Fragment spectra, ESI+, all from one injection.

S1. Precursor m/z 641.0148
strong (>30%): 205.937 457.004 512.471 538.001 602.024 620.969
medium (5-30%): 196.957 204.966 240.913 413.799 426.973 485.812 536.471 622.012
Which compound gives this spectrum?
Reads as inorganic or metal-containing ion. It comes off at 0.6 min.

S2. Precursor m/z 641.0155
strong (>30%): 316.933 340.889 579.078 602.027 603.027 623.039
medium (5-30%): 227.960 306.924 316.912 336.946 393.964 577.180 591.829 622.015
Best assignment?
Reads as inorganic or metal-containing ion. It comes off at 1.0 min.

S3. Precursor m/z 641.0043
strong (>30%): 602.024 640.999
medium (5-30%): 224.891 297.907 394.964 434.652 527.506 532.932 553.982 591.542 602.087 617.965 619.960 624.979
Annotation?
Reads as inorganic or metal-containing ion. It comes off at 1.1 min.

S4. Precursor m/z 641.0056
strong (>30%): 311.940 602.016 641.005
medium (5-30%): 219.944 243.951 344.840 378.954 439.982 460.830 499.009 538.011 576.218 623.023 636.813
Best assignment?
Reads as inorganic or metal-containing ion. It comes off at 1.5 min.

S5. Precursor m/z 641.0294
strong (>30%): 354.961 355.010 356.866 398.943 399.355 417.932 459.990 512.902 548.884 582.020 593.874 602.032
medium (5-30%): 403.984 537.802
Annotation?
Reads as inorganic or metal-containing ion. It comes off at 2.9 min.

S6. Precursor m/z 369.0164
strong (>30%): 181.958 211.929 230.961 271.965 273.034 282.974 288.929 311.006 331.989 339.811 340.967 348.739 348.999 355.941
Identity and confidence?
Reads as inorganic or metal-containing ion. It comes off at 3.3 min.

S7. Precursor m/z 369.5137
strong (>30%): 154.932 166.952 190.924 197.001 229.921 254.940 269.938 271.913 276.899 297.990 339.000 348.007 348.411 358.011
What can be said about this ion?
Reads as inorganic or metal-containing ion. It comes off at 4.0 min.

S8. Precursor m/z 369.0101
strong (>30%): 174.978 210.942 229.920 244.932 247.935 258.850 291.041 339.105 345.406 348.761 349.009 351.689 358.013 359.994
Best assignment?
Reads as inorganic or metal-containing ion. It comes off at 4.0 min.

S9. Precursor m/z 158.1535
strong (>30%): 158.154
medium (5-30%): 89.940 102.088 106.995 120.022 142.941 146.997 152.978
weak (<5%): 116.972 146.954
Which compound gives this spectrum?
Composition C9H20NO+; not identified further. This scan alone may not settle the call. It comes off at 4.2 min.

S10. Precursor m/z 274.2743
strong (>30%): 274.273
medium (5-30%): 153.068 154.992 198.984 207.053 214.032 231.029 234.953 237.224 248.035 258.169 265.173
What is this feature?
Tentative composition C16H36NO2+. It comes off at 4.6 min.

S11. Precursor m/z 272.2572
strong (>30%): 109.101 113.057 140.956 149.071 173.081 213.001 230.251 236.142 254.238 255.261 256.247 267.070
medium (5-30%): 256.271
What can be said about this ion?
Tentative composition C16H34NO2+. This scan alone may not settle the call. Some main peaks are unassigned, so the spectrum may be mixed. It comes off at 4.7 min.

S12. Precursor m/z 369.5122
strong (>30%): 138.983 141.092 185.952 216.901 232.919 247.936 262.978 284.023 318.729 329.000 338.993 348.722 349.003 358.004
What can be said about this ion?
Reads as inorganic or metal-containing ion. It comes off at 5.9 min.

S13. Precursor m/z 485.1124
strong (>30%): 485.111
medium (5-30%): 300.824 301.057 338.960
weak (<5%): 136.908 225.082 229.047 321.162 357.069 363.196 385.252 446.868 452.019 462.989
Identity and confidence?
Composition C23H21F3N2NaO3S+; not identified further. Another ion of the same compound would help confirm this. It comes off at 6.8 min.

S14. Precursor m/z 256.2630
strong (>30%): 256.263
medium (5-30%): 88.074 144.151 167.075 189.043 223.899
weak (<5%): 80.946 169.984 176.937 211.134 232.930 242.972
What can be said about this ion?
Tentative composition C16H34NO+. It comes off at 6.9 min.

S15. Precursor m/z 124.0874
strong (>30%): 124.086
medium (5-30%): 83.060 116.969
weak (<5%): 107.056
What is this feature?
Tentative composition C6H10N3+. It comes off at 8.1 min.

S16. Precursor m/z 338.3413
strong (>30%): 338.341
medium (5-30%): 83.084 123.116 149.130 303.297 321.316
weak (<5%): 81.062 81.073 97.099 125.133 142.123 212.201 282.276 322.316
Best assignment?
Likely the lipid FA 22:1 amide (C22H43NO, [M+H]+). It comes off at 8.2 min.

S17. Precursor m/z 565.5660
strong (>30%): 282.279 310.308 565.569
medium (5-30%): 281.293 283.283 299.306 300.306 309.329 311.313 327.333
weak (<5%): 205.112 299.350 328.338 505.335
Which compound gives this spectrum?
Composition C36H73N2O2+; not identified further. This scan alone may not settle the call. It comes off at 8.7 min.

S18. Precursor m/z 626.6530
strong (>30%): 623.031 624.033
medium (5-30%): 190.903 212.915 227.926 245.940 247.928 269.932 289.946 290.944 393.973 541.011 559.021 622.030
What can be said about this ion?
Reads as inorganic or metal-containing ion. It comes off at 8.9 min.

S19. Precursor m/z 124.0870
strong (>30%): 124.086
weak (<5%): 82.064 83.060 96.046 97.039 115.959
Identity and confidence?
Composition C6H10N3+; not identified further. It comes off at 8.9 min.

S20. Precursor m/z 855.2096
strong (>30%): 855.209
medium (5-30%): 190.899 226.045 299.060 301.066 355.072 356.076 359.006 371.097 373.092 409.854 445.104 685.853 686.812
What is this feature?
Tentative composition C42H40NaO18+. It comes off at 9.3 min.
Peak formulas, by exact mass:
299.060 = C9H15O11+
301.066 = C14H14NaO6+
359.006 = C7H12NaO15+
371.097 = C16H19O10+
373.092 = C19H17O8+
855.209 = C42H40NaO18+ (precursor)

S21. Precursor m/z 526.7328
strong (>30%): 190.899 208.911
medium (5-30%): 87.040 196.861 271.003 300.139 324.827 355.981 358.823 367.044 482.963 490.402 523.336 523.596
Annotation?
Reads as inorganic or metal-containing ion. It comes off at 9.4 min.

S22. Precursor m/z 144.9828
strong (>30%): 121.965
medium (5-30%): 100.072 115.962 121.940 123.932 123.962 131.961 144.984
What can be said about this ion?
Reads as inorganic or metal-containing ion. It comes off at 9.4 min.

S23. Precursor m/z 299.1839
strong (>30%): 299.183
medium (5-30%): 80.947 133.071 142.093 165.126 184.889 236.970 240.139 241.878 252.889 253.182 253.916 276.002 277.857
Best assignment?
Tentative composition C16H27O5+. This scan alone may not settle the call. It comes off at 9.5 min.

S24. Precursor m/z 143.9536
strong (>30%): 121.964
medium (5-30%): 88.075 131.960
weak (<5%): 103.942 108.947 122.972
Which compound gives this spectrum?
Reads as inorganic or metal-containing ion. It comes off at 9.5 min.

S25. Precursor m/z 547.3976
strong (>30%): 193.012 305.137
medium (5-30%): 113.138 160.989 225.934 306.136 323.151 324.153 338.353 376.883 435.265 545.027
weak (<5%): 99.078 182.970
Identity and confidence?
Composition C33H55O6+; not identified further. This scan alone may not settle the call. It comes off at 9.6 min.
Peak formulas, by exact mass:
305.137 = C17H21O5+
Possible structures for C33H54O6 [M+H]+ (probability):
Tris(2-ethylhexyl)trimellitate, CCCCC(CC)COC(=O)c1ccc(C(=O)OCC(CC)CCCC)c(C(=O)OCC(CC)CCCC)c1 17%
trioctyl benzene-1,2,4-tricarboxylate, CCCCCCCCOC(=O)c1ccc(C(=O)OCCCCCCCC)c(C(=O)OCCCCCCCC)c1 10%
none of these 73%

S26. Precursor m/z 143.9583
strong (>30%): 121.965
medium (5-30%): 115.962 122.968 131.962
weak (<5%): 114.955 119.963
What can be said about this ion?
Reads as inorganic or metal-containing ion. This scan alone may not settle the call. It comes off at 9.9 min.

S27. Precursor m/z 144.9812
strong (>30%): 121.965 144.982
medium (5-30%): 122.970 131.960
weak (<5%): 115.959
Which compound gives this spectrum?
Tentative composition C2H7ClO3P+. This scan alone may not settle the call. Some main peaks are unassigned, so the spectrum may be mixed. It comes off at 10.0 min.

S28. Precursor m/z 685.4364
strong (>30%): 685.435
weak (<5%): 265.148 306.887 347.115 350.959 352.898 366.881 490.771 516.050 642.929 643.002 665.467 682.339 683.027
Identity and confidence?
Composition C42H63NaO4P+; not identified further. Another ion of the same compound would help confirm this. It comes off at 10.0 min.

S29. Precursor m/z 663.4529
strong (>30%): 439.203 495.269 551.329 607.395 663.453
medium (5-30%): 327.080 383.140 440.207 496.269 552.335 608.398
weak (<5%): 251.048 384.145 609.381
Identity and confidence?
Composition C42H64O4P+; not identified further. It comes off at 10.0 min.

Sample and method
This injection: blank or medium control
